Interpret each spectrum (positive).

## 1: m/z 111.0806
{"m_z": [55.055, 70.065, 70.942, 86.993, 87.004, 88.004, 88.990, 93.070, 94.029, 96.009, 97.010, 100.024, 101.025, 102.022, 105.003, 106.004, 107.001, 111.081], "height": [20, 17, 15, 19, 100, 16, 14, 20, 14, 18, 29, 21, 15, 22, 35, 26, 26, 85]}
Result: Precursor loses H2O to 93.070. Fragments with one fitting formula: 93.070 C7H9+, 70.065 C4H8N+, 55.055 C4H7+. Commonly read as 70.065 (proline immonium), though other structures fit. No formula scored well. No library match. RT = 143 s

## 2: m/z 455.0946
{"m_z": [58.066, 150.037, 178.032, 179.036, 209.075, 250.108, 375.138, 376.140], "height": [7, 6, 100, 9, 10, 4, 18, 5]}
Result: Likely formula C19H22N2O7S2 ([M+H]+, ion C19H23N2O7S2+). RT = 169 s.
Assigned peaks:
58.066 C3H8N+
150.037 C8H8NS+
178.032 C9H8NOS+
209.075 C10H13N2OS+
250.108 C13H16NO4+
375.138 C19H23N2O4S+

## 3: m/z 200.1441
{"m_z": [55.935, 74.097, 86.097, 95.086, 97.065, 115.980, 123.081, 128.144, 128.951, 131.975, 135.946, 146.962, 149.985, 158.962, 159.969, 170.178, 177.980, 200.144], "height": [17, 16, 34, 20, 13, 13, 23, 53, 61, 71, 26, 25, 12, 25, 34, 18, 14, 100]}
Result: Fragments with one fitting formula: 95.086 C7H11+. No formula scored well. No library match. RT = 178 s

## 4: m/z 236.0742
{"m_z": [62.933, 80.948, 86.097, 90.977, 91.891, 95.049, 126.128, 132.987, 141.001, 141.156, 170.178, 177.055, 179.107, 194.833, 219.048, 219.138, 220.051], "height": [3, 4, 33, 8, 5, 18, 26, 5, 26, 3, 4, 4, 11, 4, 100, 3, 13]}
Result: The ion is C12H14NO2S+. A better scan would help confirm this. RT = 253 s.
Assigned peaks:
95.049 C6H7O+
141.001 C6H5O2S+
219.048 C12H11O2S+

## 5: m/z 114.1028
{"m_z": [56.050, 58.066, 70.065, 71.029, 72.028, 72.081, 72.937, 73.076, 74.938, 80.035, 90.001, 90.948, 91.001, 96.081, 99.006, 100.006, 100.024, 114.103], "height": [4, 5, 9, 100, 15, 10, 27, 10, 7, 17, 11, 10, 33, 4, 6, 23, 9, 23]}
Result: Best ion formula, uncertain: C5H12N3+. Possibly formed in the source. Much of the strong signal is not assigned to this ion. RT = 499 s

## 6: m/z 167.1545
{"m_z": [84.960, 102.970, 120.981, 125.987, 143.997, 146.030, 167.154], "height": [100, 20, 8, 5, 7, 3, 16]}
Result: Best ion formula, uncertain: C10H19N2+. The call may need more than this one scan. Much of the strong signal is not assigned to this ion. RT = 596 s

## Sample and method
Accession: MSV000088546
